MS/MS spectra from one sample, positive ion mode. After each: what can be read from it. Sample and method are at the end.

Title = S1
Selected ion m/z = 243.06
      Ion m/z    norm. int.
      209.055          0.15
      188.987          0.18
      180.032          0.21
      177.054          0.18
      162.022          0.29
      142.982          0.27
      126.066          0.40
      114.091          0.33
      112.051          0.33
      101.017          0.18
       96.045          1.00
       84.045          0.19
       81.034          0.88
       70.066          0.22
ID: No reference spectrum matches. No confident formula. Fragments with one fitting formula: 112.051 C4H6N3O+, 96.045 C5H6NO+, 84.045 C4H6NO+, 81.034 C5H5O+, 70.066 C4H8N+. Often a marker: 84.045 (glutamate or glutamine fragment), 70.066 (proline immonium); isomers are possible. tR 3.8 min.

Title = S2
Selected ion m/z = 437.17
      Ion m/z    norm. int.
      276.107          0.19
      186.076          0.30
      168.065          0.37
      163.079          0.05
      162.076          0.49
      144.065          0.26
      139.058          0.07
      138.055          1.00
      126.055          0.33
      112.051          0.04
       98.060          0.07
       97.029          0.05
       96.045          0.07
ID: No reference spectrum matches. No confident formula. Fragments with one fitting formula: 98.060 C5H8NO+, 96.045 C5H6NO+. tR 3.8 min.

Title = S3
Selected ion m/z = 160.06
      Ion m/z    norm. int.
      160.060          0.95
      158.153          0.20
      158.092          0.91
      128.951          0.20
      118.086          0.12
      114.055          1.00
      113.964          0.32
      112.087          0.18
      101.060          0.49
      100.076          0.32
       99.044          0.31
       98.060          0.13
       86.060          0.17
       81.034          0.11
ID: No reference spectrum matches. No confident formula. Fragments with one fitting formula: 114.055 C5H8NO2+, 101.060 C5H9O2+, 100.076 C5H10NO+, 99.044 C5H7O2+, 98.060 C5H8NO+, 86.060 C4H8NO+, 81.034 C5H5O+. tR 3.7 min.

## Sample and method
Source: Nostoc punctiforme
Mass spectrometer: Q Exactive
Preparation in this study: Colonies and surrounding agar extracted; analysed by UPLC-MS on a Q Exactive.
Study design: Nostoc punctiforme wild type and a pks2 knockout mutant were grown on nitrogen-replete (BG11) and nitrogen-free (BG110) agar. Colonies and surrounding agar were extracted to compare metabolite profiles between mutant and wild type.
Medium: BG110 agar (no nitrogen)
Strain: ATCC 29133 (PCC 73102)
Extract: colony and surrounding agar
Genotype: pks2 knockout
Study: Nostoc punctiforme ATCC 29133
Accession: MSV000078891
